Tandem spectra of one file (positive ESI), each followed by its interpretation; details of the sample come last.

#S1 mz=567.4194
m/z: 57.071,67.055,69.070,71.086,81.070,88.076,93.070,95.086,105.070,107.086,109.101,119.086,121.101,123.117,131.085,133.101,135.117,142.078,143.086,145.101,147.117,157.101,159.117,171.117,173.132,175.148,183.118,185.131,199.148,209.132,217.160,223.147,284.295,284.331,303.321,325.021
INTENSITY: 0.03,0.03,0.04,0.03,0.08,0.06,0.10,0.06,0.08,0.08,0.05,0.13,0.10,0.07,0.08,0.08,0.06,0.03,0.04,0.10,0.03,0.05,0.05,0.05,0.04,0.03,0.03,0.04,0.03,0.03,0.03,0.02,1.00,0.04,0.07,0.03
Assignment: Best ion formula, uncertain: C40H55O2+. Some main peaks are unassigned, so the spectrum may be mixed. Retention 13.0 min.

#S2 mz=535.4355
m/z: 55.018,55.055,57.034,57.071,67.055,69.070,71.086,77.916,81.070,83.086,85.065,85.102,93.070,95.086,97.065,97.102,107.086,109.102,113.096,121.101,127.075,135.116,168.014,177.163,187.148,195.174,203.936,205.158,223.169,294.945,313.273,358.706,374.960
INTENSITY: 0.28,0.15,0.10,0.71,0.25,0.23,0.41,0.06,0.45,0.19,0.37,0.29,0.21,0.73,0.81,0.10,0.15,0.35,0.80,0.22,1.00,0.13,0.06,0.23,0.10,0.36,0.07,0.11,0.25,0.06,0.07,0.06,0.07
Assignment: Best ion formula, uncertain: C33H59O5+. Retention 13.2 min.
Assigned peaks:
- m/z 55.018 C3H3O+
- m/z 55.055 C4H7+
- m/z 57.034 C3H5O+
- m/z 57.071 C4H9+
- m/z 67.055 C5H7+
- m/z 69.070 C5H9+
- m/z 71.086 C5H11+
- m/z 81.070 C6H9+
- m/z 83.086 C6H11+
- m/z 85.065 C5H9O+
- m/z 85.102 C6H13+
- m/z 93.070 C7H9+
- m/z 95.086 C7H11+
- m/z 97.065 C6H9O+
- m/z 97.102 C7H13+
- m/z 107.086 C8H11+
- m/z 109.102 C8H13+
- m/z 113.096 C7H13O+
- m/z 121.101 C9H13+
- m/z 127.075 C7H11O2+
- m/z 135.116 C10H15+
- m/z 177.163 C13H21+
- m/z 187.148 C14H19+
- m/z 195.174 C13H23O+
- m/z 205.158 C14H21O+
- m/z 223.169 C14H23O2+

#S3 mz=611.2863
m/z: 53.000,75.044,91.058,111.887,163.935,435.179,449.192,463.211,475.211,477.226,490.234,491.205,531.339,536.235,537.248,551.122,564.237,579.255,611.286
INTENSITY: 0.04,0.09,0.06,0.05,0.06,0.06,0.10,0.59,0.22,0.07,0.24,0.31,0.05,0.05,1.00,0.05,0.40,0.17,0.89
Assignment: C35H39N4O6+; most likely C35H38N4O6 as [M+H]+. No structure assigned. Likely class: Tetrapyrroles and derivatives. (p = 0.93). Retention 13.4 min.
Ranked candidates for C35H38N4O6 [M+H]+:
- 0.41 CCC1c2cc3[nH]c4c(c3C)C(=O)C(C(=O)OC)c4c3nc(cc4[nH]c(cc(n2)C1C)c(C(C)=O)c4C)C(C)C3CCC(=O)O
- 0.07 CCc1c(C=O)c2[nH]c1=Cc1[nH]c3c(c1C)C(=O)C(C(=O)OC)C3=C1NC(=Cc3[nH]c(c(C)c3C)C=2)C(C)C1CCC(=O)OC
- 0.04 CCc1c(C)c2[nH]c1=Cc1[nH]c3c(c1C)C(=O)C(C(=O)OC)C3=C1NC(=Cc3[nH]c(c(C=O)c3C)C=2)C(C)C1CCC(=O)OC
- 0.04 CCc1c2[nH]c(c1C)C=C1NC(=C3c4[nH]c(c(C)c4C(=O)C3C(=O)OC)C=c3[nH]c(c(C=O)c3CC)=C2)C(CCC(=O)O)C1C
- 0.44 other
Assigned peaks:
- m/z 75.044 C3H7O2+
- m/z 463.211 C26H29N3O5+•
- m/z 490.234 C28H32N3O5+
- m/z 491.205 C27H29N3O6+•
- m/z 564.237 C33H32N4O5+•
- m/z 611.286 precursor

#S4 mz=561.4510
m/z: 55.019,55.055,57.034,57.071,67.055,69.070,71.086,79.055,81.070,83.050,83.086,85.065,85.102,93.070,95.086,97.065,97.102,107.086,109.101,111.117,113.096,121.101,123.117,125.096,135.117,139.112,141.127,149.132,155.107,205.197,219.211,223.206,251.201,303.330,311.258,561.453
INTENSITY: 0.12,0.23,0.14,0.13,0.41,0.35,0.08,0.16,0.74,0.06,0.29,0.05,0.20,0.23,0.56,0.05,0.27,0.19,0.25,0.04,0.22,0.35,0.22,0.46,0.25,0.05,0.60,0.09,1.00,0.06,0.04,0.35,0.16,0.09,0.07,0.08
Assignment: Best ion formula, uncertain: C35H61O5+. Retention 13.2 min.
Assigned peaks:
- m/z 55.019 C3H3O+
- m/z 55.055 C4H7+
- m/z 57.034 C3H5O+
- m/z 57.071 C4H9+
- m/z 67.055 C5H7+
- m/z 69.070 C5H9+
- m/z 71.086 C5H11+
- m/z 79.055 C6H7+
- m/z 81.070 C6H9+
- m/z 83.050 C5H7O+
- m/z 83.086 C6H11+
- m/z 85.065 C5H9O+
- m/z 85.102 C6H13+
- m/z 93.070 C7H9+
- m/z 95.086 C7H11+
- m/z 97.065 C6H9O+
- m/z 97.102 C7H13+
- m/z 107.086 C8H11+
- m/z 109.101 C8H13+
- m/z 113.096 C7H13O+
- m/z 121.101 C9H13+
- m/z 123.117 C9H15+
- m/z 125.096 C8H13O+
- m/z 135.117 C10H15+
- m/z 139.112 C9H15O+
- m/z 141.127 C9H17O+
- m/z 149.132 C11H17+
- m/z 155.107 C9H15O2+
- m/z 219.211 C16H27+
- m/z 223.206 C15H27O+
- m/z 251.201 C16H27O2+
- m/z 311.258 C19H35O3+
- m/z 561.453 precursor

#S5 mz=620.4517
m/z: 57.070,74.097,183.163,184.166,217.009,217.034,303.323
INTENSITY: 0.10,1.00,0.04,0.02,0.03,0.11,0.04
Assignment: Formula candidates: C36H62NO7+, score 0.61. Under C36H62NO7+: assigned ions: 217.034 C8H9O7+, 74.097 C4H12N+, 57.070 C4H9+. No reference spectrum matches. Retention 12.9 min.

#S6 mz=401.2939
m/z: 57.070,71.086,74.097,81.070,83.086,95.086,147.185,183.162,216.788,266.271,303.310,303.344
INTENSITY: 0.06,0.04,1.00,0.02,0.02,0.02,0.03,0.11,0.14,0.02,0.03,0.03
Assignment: Low-mass fragments fit 74.097 C4H12N+, 57.070 C4H9+. Formula candidates: C28H37N2+, score 0.11. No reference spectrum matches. Retention 14.8 min.

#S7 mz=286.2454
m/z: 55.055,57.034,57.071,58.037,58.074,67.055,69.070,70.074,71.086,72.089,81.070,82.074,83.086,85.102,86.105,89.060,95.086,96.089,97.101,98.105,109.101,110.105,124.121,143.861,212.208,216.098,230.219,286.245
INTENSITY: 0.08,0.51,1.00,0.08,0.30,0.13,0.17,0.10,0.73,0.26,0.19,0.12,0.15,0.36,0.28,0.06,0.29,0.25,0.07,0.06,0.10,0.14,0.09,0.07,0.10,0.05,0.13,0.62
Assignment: Best ion formula, uncertain: C17H33O3+. The selected precursor is its M+1 isotope peak. (p = 0.71). Retention 14.1 min.

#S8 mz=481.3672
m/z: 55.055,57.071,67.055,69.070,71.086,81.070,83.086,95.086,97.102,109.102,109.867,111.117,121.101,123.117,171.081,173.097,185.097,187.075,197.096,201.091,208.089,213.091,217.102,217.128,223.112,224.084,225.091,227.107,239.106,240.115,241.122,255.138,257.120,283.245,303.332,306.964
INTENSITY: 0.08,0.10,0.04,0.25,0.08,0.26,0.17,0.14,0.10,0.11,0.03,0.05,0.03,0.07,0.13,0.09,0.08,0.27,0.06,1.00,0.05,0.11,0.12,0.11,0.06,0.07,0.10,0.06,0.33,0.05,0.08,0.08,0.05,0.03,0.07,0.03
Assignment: Best ion formula, uncertain: C32H49O3+. (p = 0.80). Retention 14.2 min.
Assigned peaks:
- m/z 55.055 C4H7+
- m/z 57.071 C4H9+
- m/z 69.070 C5H9+
- m/z 71.086 C5H11+
- m/z 81.070 C6H9+
- m/z 83.086 C6H11+
- m/z 95.086 C7H11+
- m/z 97.102 C7H13+
- m/z 109.102 C8H13+
- m/z 111.117 C8H15+
- m/z 123.117 C9H15+
- m/z 171.081 C12H11O+
- m/z 173.097 C12H13O+
- m/z 185.097 C13H13O+
- m/z 187.075 C12H11O2+
- m/z 197.096 C14H13O+
- m/z 201.091 C13H13O2+
- m/z 213.091 C14H13O2+
- m/z 217.102 C17H13+
- m/z 223.112 C16H15O+
- m/z 225.091 C15H13O2+
- m/z 227.107 C15H15O2+
- m/z 239.106 C16H15O2+
- m/z 241.122 C16H17O2+
- m/z 255.138 C17H19O2+

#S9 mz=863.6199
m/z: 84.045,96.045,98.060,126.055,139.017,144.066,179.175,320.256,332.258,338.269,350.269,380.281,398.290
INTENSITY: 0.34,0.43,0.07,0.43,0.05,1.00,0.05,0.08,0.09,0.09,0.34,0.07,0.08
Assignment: Low-mass fragments fit 144.066 C6H10NO3+, 126.055 C6H8NO2+, 98.060 C5H8NO+, 96.045 C5H6NO+, 84.045 C4H6NO+. Commonly read as 84.045 (glutamate or glutamine fragment), though other structures fit. No formula scored well. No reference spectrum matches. Retention 13.4 min.

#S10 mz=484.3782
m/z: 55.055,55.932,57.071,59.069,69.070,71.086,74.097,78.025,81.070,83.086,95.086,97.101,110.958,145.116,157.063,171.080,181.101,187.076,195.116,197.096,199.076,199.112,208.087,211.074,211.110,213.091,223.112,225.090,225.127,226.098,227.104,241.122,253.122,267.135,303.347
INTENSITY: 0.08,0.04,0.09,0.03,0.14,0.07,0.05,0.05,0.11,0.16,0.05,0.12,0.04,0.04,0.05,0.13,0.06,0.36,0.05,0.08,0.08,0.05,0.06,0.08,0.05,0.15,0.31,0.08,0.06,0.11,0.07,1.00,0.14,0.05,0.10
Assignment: C31H50NO3+; most likely C31H46O3 as [M+NH4]+. No structure assigned. Likely class: Prenol lipids. (p = 0.86). Retention 14.5 min.
Ranked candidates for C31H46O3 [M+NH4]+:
- 0.11 omega-hydroxyphylloquinone, CC(=CCC1=C(C)C(=O)c2ccccc2C1=O)CCCC(C)CCCC(C)CCCC(C)CO
- 0.11 Phytonadione epoxide, (E,2S,3R)-, CC(=CCC12OC1(C)C(=O)c1ccccc1C2=O)CCCC(C)CCCC(C)CCCC(C)C
- 0.04 CC(=CCC1=C(C)C(=O)c2ccccc2C1=O)CC(O)CC(C)CCCC(C)CCCC(C)C
- 0.03 CC1=C(CC2OC2(C)CCCC(C)CCCC(C)CCCC(C)C)C(=O)c2ccccc2C1=O
- 0.71 other
Assigned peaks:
- m/z 55.055 C4H7+
- m/z 57.071 C4H9+
- m/z 69.070 C5H9+
- m/z 71.086 C5H11+
- m/z 81.070 C6H9+
- m/z 83.086 C6H11+
- m/z 95.086 C7H11+
- m/z 97.101 C7H13+
- m/z 171.080 C12H11O+
- m/z 181.101 C14H13+
- m/z 187.076 C12H11O2+
- m/z 197.096 C14H13O+
- m/z 199.076 C13H11O2+
- m/z 199.112 C14H15O+
- m/z 213.091 C14H13O2+
- m/z 223.112 C16H15O+
- m/z 225.127 C16H17O+
- m/z 226.098 C15H14O2+•
- m/z 241.122 C16H17O2+
- m/z 253.122 C17H17O2+

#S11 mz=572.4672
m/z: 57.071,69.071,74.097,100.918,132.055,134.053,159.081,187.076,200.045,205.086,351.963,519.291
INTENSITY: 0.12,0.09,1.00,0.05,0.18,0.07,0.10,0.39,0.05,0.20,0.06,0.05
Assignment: Formula candidates: C36H62NO4+, score 0.85. Under C36H62NO4+: peaks explained: 205.086 C12H13O3+, 187.076 C12H11O2+, 159.081 C11H11O+, 69.071 C5H9+, 57.071 C4H9+. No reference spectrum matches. Retention 13.9 min.

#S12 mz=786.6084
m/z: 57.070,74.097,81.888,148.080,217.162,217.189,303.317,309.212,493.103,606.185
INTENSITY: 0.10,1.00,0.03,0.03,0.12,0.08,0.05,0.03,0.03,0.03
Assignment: Low-mass fragments fit 74.097 C4H12N+, 57.070 C4H9+. No formula scored well. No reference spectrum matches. Retention 14.8 min.

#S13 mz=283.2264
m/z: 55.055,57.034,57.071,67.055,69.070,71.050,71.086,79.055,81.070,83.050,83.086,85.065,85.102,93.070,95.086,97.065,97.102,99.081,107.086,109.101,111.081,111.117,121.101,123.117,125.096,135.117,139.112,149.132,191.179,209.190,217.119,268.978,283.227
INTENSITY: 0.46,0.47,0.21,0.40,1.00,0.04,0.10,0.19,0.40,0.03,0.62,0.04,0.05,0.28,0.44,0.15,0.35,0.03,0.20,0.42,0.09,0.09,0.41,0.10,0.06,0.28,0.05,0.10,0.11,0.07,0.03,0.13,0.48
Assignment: C17H31O3+; most likely C17H32O4 as [M+H-H2O]+. No structure assigned. Likely class: Glycerolipids. (p = 0.81). Retention 14.1 min.
Assigned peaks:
- m/z 55.055 C4H7+
- m/z 57.034 C3H5O+
- m/z 57.071 C4H9+
- m/z 67.055 C5H7+
- m/z 69.070 C5H9+
- m/z 71.086 C5H11+
- m/z 79.055 C6H7+
- m/z 81.070 C6H9+
- m/z 83.086 C6H11+
- m/z 85.102 C6H13+
- m/z 93.070 C7H9+
- m/z 95.086 C7H11+
- m/z 97.065 C6H9O+
- m/z 97.102 C7H13+
- m/z 107.086 C8H11+
- m/z 109.101 C8H13+
- m/z 111.081 C7H11O+
- m/z 111.117 C8H15+
- m/z 121.101 C9H13+
- m/z 123.117 C9H15+
- m/z 125.096 C8H13O+
- m/z 135.117 C10H15+
- m/z 139.112 C9H15O+
- m/z 149.132 C11H17+
- m/z 191.179 C14H23+
- m/z 209.190 C14H25O+
- m/z 283.227 precursor

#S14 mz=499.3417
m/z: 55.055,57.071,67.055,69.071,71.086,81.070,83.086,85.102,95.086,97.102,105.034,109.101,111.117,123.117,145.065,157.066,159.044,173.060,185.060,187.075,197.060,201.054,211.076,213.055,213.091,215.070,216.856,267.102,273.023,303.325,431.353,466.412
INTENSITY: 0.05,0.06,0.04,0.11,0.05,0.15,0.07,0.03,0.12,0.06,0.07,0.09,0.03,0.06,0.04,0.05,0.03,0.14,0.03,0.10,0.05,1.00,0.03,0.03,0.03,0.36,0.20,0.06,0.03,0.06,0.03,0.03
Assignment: C31H47O5+; most likely C31H46O5 as [M+H]+. No structure assigned. (p = 0.77). Retention 12.9 min.
Assigned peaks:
- m/z 55.055 C4H7+
- m/z 57.071 C4H9+
- m/z 69.071 C5H9+
- m/z 71.086 C5H11+
- m/z 81.070 C6H9+
- m/z 83.086 C6H11+
- m/z 95.086 C7H11+
- m/z 97.102 C7H13+
- m/z 105.034 C7H5O+
- m/z 109.101 C8H13+
- m/z 123.117 C9H15+
- m/z 157.066 C11H9O+
- m/z 173.060 C11H9O2+
- m/z 187.075 C12H11O2+
- m/z 197.060 C13H9O2+
- m/z 201.054 C12H9O3+
- m/z 215.070 C13H11O3+
- m/z 267.102 C17H15O3+

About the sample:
Sample origin: Synechococcus elongatus
Instrument: Q Exactive HF
Preparation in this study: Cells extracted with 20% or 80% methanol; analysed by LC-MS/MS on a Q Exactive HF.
Sample: extract: 80% methanol; strain: PCC 7942; genotype: wild type
Study: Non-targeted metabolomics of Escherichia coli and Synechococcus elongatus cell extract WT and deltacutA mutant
Tags: CutA, PII-like
Accession: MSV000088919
